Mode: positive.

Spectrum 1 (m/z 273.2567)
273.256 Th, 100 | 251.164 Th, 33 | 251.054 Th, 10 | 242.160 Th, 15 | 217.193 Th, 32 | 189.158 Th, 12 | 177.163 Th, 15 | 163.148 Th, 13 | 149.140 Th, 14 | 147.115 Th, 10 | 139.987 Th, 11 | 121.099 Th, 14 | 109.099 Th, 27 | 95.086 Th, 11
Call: Best ion formula, uncertain: C20H33+. Some main peaks are unassigned, so the spectrum may be mixed. Retention time: 9.8 min.

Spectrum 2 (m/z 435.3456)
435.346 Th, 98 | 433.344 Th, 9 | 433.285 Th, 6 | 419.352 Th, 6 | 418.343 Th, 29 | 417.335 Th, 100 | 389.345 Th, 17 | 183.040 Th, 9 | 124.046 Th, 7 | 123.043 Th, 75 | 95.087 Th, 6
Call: Likely formula C27H46O4 ([M+H]+, ion C27H47O4+). Estimated probability 0.80. Retention time: 9.8 min.
Peaks: 123.043 C7H7O2+; 417.335 C27H45O3+ (H2O lost); 418.343 C27H46O3+•; 435.346 C27H47O4+ precursor

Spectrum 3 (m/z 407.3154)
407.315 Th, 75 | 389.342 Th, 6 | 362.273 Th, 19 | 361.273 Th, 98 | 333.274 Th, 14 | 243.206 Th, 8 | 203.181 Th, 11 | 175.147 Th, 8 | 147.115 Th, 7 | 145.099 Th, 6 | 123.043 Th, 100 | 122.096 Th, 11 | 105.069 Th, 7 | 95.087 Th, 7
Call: Best ion formula, uncertain: C25H43O4+. A better scan would help confirm this. Estimated probability 0.80. Retention time: 9.8 min.
Peaks: 105.069 C8H9+; 123.043 C7H7O2+; 175.147 C13H19+; 361.273 C23H37O3+ (C2H6O lost); 407.315 C25H43O4+ precursor

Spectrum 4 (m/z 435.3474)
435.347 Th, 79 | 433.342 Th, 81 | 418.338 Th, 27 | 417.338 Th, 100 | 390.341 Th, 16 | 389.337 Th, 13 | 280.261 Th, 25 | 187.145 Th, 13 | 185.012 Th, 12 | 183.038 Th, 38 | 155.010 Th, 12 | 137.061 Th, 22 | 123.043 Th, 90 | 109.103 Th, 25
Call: Composition C27H47O4+; not identified further. A better scan would help confirm this. Retention time: 9.8 min.

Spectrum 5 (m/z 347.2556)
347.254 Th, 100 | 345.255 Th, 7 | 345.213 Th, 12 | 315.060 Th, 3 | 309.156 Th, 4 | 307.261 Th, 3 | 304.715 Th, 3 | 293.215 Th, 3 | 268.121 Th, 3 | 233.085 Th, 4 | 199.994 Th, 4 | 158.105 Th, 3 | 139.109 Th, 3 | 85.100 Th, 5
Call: Best ion formula, uncertain: C20H36NaO3+. Another ion of the same compound would help confirm this. Retention time: 9.9 min.

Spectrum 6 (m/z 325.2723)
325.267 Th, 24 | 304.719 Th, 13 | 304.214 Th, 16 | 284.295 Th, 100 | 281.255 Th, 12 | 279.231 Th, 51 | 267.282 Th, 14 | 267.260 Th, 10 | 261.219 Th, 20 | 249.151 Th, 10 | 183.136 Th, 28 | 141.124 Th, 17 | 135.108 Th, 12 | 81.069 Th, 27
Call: Best ion formula, uncertain: C20H37O3+. Some main peaks are unassigned, so the spectrum may be mixed. Retention time: 9.9 min.

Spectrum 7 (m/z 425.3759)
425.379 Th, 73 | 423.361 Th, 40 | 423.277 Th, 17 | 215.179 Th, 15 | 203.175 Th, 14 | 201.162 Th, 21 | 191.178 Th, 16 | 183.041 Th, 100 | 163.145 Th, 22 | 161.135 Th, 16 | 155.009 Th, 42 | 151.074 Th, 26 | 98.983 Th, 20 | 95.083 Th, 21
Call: No annotation. Retention time: 9.9 min.

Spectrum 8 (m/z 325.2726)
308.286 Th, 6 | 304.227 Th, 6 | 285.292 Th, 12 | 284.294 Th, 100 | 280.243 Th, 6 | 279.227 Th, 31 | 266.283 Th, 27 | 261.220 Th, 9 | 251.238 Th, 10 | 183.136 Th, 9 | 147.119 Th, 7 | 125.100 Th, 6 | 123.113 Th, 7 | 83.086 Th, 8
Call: Composition C20H37O3+; not identified further. A better scan would help confirm this. Some main peaks are unassigned, so the spectrum may be mixed. Retention time: 9.9 min.

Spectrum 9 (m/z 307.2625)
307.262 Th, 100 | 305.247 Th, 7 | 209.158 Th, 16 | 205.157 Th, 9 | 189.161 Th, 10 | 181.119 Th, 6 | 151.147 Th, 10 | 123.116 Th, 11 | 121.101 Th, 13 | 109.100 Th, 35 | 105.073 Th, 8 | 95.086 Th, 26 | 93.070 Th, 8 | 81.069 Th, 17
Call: Composition C20H35O2+; not identified further. Retention time: 9.9 min.

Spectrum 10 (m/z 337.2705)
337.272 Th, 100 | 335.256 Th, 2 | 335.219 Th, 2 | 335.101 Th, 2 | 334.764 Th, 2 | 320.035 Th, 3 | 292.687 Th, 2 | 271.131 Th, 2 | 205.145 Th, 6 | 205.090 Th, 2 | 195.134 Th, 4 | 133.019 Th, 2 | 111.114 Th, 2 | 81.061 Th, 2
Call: Best ion formula, uncertain: C19H38NaO3+. Another ion of the same compound would help confirm this. Retention time: 9.9 min.

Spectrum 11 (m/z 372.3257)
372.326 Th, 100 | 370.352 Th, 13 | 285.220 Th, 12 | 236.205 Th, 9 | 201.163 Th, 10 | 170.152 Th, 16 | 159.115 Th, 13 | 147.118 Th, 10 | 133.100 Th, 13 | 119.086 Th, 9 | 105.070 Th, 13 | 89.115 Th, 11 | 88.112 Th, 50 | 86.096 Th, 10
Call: [M+H]+ of C25H41NO; a weak lead is amylamine-C20:5, CCC=CCC=CCC=CCC=CCC=CCCCC(=O)NCCCCC or something close to it. Estimated probability 0.68. Retention time: 9.9 min.
Peaks: 86.096 C5H12N+; 88.112 C5H14N+; 105.070 C8H9+; 133.100 C10H13+; 159.115 C12H15+; 201.163 C15H21+; 285.220 C20H29O+ (C5H13N lost); 372.326 C25H42NO+ precursor
Possible structures for C25H41NO [M+H]+ (probability): amylamine-C20:5, CCC=CCC=CCC=CCC=CCC=CCCCC(=O)NCCCCC 35%; none of these 65%

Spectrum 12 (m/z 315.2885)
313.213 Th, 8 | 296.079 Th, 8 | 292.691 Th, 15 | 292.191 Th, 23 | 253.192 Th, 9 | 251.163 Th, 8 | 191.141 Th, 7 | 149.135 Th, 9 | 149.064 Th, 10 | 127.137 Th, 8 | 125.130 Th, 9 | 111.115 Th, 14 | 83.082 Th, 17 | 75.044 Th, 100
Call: Best ion formula, uncertain: C19H39O3+. Estimated probability 0.61. Retention time: 9.9 min.
Peaks: 75.044 C3H7O2+

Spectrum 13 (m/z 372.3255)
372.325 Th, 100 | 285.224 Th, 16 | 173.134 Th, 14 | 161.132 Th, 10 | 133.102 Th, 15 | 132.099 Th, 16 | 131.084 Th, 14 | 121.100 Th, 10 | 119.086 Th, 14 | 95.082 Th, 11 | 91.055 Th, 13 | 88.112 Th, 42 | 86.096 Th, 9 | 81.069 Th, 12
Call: [M+H]+ of C25H41NO; a weak lead is amylamine-C20:5, CCC=CCC=CCC=CCC=CCC=CCCCC(=O)NCCCCC or something close to it. Retention time: 9.9 min.

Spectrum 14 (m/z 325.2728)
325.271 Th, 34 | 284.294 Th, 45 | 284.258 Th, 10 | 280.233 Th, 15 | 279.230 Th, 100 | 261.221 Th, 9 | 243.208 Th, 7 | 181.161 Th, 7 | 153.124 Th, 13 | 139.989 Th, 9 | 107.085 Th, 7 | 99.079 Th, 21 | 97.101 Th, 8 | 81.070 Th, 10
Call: Likely formula C20H36O3 ([M+H]+, ion C20H37O3+). Estimated probability 0.83. Retention time: 9.9 min.
Peaks: 81.070 C6H9+; 97.101 C7H13+; 99.079 C6H11O+; 107.085 C8H11+; 261.221 C18H29O+ (C2H8O2 lost); 279.230 C18H31O2+ (C2H6O lost); 325.271 C20H37O3+ precursor

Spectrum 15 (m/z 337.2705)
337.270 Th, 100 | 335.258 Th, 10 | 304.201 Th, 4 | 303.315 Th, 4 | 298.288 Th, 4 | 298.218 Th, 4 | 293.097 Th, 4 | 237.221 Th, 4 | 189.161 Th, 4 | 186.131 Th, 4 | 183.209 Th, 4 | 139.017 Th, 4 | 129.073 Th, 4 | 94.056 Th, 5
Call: Best ion formula, uncertain: C19H38NaO3+. Another ion of the same compound would help confirm this. Retention time: 9.9 min.

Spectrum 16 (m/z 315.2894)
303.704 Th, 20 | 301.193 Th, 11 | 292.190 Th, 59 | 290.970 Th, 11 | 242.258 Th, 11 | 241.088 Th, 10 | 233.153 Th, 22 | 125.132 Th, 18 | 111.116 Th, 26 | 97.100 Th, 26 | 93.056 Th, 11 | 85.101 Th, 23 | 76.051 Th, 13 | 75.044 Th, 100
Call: Best ion formula, uncertain: C19H39O3+. A better scan would help confirm this. Estimated probability 0.83. Retention time: 9.9 min.
Peaks: 75.044 C3H7O2+; 85.101 C6H13+; 97.100 C7H13+; 111.116 C8H15+; 125.132 C9H17+

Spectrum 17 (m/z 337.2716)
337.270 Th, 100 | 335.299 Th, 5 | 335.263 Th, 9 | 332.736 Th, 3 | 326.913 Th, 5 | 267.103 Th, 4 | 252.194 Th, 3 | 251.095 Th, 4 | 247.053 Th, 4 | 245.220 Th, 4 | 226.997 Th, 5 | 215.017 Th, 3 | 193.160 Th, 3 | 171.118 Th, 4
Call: Best ion formula, uncertain: C19H38NaO3+. Another ion of the same compound would help confirm this. Retention time: 10.0 min.

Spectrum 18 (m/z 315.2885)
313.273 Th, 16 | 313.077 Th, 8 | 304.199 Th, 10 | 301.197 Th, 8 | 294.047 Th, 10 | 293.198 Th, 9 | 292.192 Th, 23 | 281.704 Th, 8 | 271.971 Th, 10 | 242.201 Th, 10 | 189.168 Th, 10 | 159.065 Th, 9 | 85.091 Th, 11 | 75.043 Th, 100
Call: Best ion formula, uncertain: C19H39O3+. Estimated probability 0.85. Retention time: 10.0 min.
Peaks: 75.043 C3H7O2+

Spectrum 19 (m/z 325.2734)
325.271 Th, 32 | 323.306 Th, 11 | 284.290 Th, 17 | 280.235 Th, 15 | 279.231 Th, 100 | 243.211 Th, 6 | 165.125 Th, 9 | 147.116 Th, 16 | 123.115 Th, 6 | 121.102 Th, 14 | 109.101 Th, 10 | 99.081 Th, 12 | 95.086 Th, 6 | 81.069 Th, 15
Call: Likely formula C20H36O3 ([M+H]+, ion C20H37O3+). A better scan would help confirm this. Estimated probability 0.77. Retention time: 10.0 min.
Peaks: 81.069 C6H9+; 99.081 C6H11O+; 109.101 C8H13+; 147.116 C11H15+; 279.231 C18H31O2+ (C2H6O lost); 325.271 C20H37O3+ precursor

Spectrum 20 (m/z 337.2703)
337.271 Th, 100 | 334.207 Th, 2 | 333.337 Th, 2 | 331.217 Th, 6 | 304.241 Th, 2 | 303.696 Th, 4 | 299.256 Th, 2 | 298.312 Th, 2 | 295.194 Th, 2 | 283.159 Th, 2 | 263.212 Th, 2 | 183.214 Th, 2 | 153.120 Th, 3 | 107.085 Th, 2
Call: Best ion formula, uncertain: C19H38NaO3+. Another ion of the same compound would help confirm this. Retention time: 10.0 min.

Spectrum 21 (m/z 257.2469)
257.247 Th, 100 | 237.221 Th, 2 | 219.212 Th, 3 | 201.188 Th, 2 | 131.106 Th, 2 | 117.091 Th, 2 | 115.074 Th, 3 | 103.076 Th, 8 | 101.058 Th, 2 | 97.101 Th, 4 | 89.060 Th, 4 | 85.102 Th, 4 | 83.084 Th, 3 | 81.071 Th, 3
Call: Fragments with one fitting formula: 131.106 C7H15O2+, 117.091 C6H13O2+, 97.101 C7H13+, 89.060 C4H9O2+, 83.084 C6H11+. Retention time: 10.0 min.

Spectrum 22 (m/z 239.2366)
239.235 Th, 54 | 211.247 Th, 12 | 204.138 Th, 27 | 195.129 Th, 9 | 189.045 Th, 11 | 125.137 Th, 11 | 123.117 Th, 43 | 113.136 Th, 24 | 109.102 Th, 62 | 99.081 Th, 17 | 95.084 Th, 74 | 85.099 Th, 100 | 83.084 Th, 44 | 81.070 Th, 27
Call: Composition C16H31O+; not identified further. A better scan would help confirm this. Retention time: 10.0 min.

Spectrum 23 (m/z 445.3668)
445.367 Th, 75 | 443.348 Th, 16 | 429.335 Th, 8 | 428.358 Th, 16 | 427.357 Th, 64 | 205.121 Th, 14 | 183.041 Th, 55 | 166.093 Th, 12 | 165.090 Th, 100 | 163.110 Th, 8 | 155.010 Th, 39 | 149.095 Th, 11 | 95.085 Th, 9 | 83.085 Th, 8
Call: Likely formula C29H48O3 ([M+H]+, ion C29H49O3+). Retention time: 10.0 min.

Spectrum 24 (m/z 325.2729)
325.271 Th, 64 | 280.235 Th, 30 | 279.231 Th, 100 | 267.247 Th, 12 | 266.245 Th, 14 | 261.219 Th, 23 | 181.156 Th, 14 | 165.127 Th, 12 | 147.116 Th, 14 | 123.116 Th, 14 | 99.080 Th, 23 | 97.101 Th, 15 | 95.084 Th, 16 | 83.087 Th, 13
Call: Likely formula C20H36O3 ([M+H]+, ion C20H37O3+). A better scan would help confirm this. Estimated probability 0.77. Retention time: 10.0 min.
Peaks: 95.084 C7H11+; 97.101 C7H13+; 99.080 C6H11O+; 123.116 C9H15+; 147.116 C11H15+; 165.127 C11H17O+; 279.231 C18H31O2+ (C2H6O lost); 325.271 C20H37O3+ precursor

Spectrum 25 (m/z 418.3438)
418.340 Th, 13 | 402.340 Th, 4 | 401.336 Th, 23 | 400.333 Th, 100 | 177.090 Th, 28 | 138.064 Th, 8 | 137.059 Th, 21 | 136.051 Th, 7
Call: Precursor loses H2O to 400.333. Candidate ion formulas, none certain: C23H49NO3P+ (57% of fragment height). Retention time: 10.0 min.

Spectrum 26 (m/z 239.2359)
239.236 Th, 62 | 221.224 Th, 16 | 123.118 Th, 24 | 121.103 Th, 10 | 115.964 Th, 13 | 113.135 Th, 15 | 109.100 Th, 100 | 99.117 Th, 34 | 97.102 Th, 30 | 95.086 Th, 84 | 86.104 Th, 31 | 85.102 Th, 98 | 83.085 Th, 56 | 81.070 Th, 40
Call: Composition C16H31O+; not identified further. A better scan would help confirm this. Retention time: 10.0 min.

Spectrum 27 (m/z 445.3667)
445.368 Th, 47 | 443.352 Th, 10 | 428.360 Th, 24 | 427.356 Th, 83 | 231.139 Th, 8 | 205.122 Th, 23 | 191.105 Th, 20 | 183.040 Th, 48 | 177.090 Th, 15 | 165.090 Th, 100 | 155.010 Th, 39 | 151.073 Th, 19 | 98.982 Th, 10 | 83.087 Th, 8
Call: Best ion formula, uncertain: C29H49O3+. A better scan would help confirm this. Estimated probability 0.90. Retention time: 10.0 min.
Peaks: 165.090 C10H13O2+; 177.090 C11H13O2+; 191.105 C12H15O2+; 205.122 C13H17O2+; 427.356 C29H47O2+ (H2O lost); 445.368 C29H49O3+ precursor

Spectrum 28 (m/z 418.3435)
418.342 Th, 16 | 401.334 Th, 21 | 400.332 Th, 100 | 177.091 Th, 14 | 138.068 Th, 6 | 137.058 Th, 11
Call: Precursor loses H2O to 400.332. Candidate ion formulas, none certain: C23H49NO3P+ (36% of fragment height); C25H44N3O2+ (53% of fragment height). Retention time: 10.0 min.

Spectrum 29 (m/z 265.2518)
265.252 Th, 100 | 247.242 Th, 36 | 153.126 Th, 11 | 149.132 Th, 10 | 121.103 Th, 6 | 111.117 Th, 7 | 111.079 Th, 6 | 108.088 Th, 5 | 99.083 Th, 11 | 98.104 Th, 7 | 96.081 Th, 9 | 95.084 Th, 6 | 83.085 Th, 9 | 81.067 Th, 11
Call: Likely formula C18H34O2 ([M+H-H2O]+, ion C18H33O+). Estimated probability 0.89. Retention time: 10.1 min.
Peaks: 83.085 C6H11+; 95.084 C7H11+; 111.079 C7H11O+; 111.117 C8H15+; 149.132 C11H17+; 153.126 C10H17O+; 247.242 C18H31+ (H2O lost); 265.252 C18H33O+ precursor

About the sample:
Species: Mus musculus
Mass spectrometer: maXis
Material: feces
Treatment: saline, Streptococcus
Project: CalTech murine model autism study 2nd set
